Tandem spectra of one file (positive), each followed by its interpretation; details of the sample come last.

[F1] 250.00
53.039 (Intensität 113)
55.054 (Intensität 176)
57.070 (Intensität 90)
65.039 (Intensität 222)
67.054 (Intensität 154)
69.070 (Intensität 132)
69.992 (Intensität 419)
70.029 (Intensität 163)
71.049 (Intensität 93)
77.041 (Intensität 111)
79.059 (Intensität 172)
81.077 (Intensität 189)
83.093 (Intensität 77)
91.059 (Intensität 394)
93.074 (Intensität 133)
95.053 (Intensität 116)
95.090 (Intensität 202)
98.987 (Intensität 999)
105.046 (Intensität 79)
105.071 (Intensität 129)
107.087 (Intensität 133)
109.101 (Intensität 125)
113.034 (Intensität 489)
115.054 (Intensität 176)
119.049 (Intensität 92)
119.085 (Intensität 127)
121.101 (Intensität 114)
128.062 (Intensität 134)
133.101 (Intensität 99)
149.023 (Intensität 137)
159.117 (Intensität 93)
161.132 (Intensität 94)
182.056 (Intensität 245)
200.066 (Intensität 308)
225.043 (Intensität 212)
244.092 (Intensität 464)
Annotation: Reads as siloxane background ion. A better scan would help confirm this. RT = 15.0 min

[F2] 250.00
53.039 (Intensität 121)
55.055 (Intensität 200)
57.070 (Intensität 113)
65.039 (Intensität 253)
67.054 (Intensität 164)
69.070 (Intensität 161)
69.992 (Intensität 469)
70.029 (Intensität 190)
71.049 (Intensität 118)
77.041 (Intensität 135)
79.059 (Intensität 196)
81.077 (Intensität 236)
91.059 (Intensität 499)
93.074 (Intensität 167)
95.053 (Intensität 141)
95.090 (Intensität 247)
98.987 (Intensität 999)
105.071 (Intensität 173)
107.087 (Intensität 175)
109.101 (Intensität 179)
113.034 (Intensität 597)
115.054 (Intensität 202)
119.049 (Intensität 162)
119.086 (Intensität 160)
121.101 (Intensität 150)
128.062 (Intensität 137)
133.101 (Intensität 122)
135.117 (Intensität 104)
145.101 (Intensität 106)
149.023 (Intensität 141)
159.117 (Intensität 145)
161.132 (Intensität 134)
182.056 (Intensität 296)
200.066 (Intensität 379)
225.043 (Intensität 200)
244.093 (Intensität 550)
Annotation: Reads as siloxane background ion. A better scan would help confirm this. RT = 15.1 min

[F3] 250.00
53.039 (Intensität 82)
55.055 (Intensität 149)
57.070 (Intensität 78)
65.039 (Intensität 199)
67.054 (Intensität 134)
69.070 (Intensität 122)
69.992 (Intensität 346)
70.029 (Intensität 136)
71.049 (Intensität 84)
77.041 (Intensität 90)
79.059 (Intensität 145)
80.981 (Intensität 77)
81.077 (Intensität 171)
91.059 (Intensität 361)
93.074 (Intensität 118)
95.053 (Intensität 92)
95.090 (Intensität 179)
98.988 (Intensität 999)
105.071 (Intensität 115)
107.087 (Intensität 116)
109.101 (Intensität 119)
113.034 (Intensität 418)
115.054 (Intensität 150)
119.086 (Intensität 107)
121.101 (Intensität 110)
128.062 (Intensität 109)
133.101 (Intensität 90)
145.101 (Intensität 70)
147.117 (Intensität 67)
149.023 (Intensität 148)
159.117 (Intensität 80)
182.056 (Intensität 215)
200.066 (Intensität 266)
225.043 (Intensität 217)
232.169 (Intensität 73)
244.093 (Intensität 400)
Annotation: Reads as siloxane background ion. A better scan would help confirm this. RT = 15.0 min

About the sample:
Organism listed for the study: Air samples (PM2.5)
MS platform: Q Exactive HF-X
Material: PM2.5 air particulate
Extract: water (water-soluble organic compounds)
Project: MCOH LC-Orbitrap HRMS ESI+ WSOC Dataset
MassIVE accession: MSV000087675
